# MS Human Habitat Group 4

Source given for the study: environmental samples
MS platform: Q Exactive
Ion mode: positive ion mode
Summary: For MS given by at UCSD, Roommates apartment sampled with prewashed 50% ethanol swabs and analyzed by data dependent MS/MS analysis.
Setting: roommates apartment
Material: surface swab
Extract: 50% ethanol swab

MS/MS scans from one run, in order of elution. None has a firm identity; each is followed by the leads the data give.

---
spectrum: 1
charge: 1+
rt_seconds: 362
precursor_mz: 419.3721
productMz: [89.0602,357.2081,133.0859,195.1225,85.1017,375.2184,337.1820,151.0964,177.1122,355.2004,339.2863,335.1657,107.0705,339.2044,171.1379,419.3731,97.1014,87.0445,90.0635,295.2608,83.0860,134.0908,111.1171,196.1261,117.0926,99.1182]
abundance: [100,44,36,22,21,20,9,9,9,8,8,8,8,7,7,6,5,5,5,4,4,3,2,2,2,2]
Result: [M+H]+ of C24H50O5; a weak lead is 2-[2-[2-(2-hexadecoxyethoxy)ethoxy]ethoxy]ethanol, CCCCCCCCCCCCCCCCOCCOCCOCCOCCO or something close to it. Likely class: Organooxygen compounds.
Peak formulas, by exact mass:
- 85.1017 = C6H13+
- 87.0445 = C4H7O2+
- 97.1014 = C7H13+
- 107.0705 = C4H11O3+
- 151.0964 = C6H15O4+
- 171.1379 = C10H19O2+
- 195.1225 = C8H19O5+
- 419.3731 = C24H51O5+ (precursor)
Possible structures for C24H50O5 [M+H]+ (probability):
- 2-[2-[2-(2-hexadecoxyethoxy)ethoxy]ethoxy]ethanol, CCCCCCCCCCCCCCCCOCCOCCOCCOCCO: 0.38
- not listed: 0.62

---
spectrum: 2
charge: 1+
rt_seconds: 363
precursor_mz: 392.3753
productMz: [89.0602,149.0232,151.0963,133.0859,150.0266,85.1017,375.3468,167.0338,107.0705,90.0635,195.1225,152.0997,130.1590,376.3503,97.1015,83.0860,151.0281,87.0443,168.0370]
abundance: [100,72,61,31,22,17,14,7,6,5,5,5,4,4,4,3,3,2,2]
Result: Best ion formula, uncertain: C22H50NO4+.
Peak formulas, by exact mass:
- 85.1017 = C6H13+
- 107.0705 = C4H11O3+
- 151.0963 = C6H15O4+
- 375.3468 = C22H47O4+ (loss of NH3)
Possible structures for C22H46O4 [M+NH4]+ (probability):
- 2-[2-(2-hexadecoxyethoxy)ethoxy]ethanol, CCCCCCCCCCCCCCCCOCCOCCOCCO: 0.23
- not listed: 0.77

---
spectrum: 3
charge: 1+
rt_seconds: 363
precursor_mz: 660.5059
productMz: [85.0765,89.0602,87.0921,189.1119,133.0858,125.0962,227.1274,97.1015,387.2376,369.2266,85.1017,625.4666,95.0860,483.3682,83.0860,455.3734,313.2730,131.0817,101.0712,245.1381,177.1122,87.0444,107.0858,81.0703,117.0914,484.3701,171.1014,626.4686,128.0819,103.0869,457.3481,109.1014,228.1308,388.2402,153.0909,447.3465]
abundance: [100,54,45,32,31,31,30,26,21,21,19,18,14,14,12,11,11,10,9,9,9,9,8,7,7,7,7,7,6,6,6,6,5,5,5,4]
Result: Small ions: 131.0817 C5H11N2O2+, 128.0819 C5H10N3O+, 125.0962 C8H13O+, 117.0914 C6H13O2+, 109.1014 C8H13+, 107.0858 C8H11+, 103.0869 C4H11N2O+, 101.0712 C4H9N2O+, 97.1015 C7H13+, 95.0860 C7H11+, 89.0602 C4H9O2+, 87.0921 C4H11N2+, 87.0444 C4H7O2+, 85.1017 C6H13+, 85.0765 C4H9N2+, 83.0860 C6H11+, 81.0703 C6H9+. Possible markers: 89.0602 (polyethylene glycol unit).

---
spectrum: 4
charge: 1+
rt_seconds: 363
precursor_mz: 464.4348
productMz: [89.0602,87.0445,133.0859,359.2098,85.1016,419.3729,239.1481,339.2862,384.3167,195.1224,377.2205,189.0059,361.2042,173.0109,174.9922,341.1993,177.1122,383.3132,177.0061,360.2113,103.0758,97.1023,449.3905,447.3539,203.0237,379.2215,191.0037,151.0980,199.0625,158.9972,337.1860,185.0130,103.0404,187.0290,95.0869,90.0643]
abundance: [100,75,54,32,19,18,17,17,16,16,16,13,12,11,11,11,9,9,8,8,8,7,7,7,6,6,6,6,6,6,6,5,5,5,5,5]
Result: Small ions: 151.0980 C7H11N4+, 103.0758 C5H11O2+, 89.0602 C4H9O2+, 87.0445 C4H7O2+, 85.1016 C6H13+. Possible markers: 89.0602 (polyethylene glycol unit).

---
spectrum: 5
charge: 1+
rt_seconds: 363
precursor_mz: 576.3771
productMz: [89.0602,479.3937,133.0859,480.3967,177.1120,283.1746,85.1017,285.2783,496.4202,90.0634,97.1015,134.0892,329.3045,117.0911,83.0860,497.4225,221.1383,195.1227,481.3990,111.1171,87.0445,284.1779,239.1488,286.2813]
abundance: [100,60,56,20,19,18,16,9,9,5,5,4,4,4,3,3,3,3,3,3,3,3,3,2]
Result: [M+NH4]+ of C26H54O10S; a weak lead is CCCCCCCCCCCCCCOCCOCCOCCOCCOCCOCCOS(=O)(=O)O or something close to it. Likely class: Organic sulfuric acids and derivatives.
Peak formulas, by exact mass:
- 85.1017 = C6H13+
- 89.0602 = C4H9O2+
- 97.1015 = C7H13+
- 177.1120 = C8H17O4+
- 283.1746 = C12H27O7+
- 285.2783 = C18H37O2+
- 479.3937 = C26H55O7+ (loss of H3NO3S)
Possible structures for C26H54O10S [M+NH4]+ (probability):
- CCCCCCCCCCCCCCOCCOCCOCCOCCOCCOCCOS(=O)(=O)O: 0.54
- not listed: 0.46

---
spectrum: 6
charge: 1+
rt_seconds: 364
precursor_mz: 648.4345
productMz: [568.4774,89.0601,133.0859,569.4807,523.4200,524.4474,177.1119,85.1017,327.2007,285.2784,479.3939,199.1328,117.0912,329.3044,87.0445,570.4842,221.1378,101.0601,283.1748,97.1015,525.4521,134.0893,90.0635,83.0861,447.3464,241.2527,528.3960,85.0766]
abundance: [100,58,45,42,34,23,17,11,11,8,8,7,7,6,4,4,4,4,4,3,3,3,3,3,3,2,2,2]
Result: Precursor loses SO3 to 568.4774. Small ions: 117.0912 C6H13O2+, 89.0601 C4H9O2+, 85.1017 C6H13+. Possible markers: 89.0601 (polyethylene glycol unit).

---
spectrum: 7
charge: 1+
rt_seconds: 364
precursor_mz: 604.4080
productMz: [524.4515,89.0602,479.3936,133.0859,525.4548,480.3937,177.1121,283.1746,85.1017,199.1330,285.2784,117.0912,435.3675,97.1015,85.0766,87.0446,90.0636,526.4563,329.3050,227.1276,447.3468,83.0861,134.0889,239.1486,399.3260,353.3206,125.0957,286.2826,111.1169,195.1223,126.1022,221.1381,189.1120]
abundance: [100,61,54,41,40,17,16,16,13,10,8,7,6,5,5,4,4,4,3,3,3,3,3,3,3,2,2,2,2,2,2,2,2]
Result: Best ion formula, uncertain: C28H62NO10S+. The call may need more than this one scan.
Peak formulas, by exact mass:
- 85.1017 = C6H13+
- 87.0446 = C4H7O2+
- 89.0602 = C4H9O2+
- 97.1015 = C7H13+
- 117.0912 = C6H13O2+
- 177.1121 = C8H17O4+
- 199.1330 = C11H19O3+
- 283.1746 = C12H27O7+
- 285.2784 = C18H37O2+
- 435.3675 = C24H51O6+
- 479.3936 = C26H55O7+
Possible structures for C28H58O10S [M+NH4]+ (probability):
- CCCCCCCCCCCCCCCCOCCOCCOCCOCCOCCOCCOS(=O)(=O)O: 0.42
- not listed: 0.58

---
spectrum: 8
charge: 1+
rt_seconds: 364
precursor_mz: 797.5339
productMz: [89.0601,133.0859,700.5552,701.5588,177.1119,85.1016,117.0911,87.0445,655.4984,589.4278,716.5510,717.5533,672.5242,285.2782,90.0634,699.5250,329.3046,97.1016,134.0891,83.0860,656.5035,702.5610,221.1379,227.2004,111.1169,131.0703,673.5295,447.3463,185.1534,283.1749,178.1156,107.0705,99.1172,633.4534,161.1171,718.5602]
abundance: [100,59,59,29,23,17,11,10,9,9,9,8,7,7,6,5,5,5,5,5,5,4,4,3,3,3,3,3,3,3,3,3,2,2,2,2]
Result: Small ions: 117.0911 C6H13O2+, 89.0601 C4H9O2+, 87.0445 C4H7O2+, 85.1016 C6H13+. Possible markers: 89.0601 (polyethylene glycol unit).
